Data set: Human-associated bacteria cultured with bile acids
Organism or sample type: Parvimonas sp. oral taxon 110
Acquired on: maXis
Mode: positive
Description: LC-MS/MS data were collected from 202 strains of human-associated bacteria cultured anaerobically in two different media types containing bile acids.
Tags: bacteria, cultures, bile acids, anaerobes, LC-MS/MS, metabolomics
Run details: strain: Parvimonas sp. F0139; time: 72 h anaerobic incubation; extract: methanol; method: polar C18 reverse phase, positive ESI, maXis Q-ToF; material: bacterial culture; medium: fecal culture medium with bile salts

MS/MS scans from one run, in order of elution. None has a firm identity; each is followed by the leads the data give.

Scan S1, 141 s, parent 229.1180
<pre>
84.0799 [193]
85.0402 [341] <C3H5N2O+>
86.0955 [184]
96.0791 [311]
113.0334 [413]
113.1079 [775] <C6H13N2+>
129.1002 [133]
139.0845 [125]
141.1025 [1000] <C7H13N2O+ loss of C3H4O3>
211.1070 [219] <C10H15N2O3+ loss of H2O>
</pre>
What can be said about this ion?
Ion formula C10H17N2O4+; adduct and structure open. Likely class: Carboxylic acids and derivatives. A better scan would help confirm this.
Possible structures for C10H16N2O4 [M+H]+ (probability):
  3-(3,6-dioxo-5-propan-2-ylpiperazin-2-yl)propanoic acid, CC(C)C1NC(=O)C(CCC(=O)O)NC1=O 15%
  Pyroglutamylvaline, CC(C)C(NC(=O)C1CCC(=O)N1)C(=O)O 11%
  not listed 74%

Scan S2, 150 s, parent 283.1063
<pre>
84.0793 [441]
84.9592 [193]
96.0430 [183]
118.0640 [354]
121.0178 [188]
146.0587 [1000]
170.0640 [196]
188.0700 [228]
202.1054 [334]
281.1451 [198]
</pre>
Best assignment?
Best ion formula, uncertain: C14H16N2NaO3+. Another ion of the same compound would help confirm this.

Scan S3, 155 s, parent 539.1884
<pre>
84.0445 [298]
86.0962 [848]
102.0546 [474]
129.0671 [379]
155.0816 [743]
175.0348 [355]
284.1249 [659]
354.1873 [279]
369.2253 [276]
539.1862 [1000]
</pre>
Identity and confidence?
By mass alone: 102.0546 C4H8NO2+, 86.0962 C5H12N+, 84.0445 C4H6NO+.

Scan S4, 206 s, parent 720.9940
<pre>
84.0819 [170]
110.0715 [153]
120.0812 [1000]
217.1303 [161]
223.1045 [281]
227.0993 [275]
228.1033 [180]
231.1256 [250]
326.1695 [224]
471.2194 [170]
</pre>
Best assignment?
By mass alone: 120.0812 C8H10N+, 84.0819 C5H10N+.
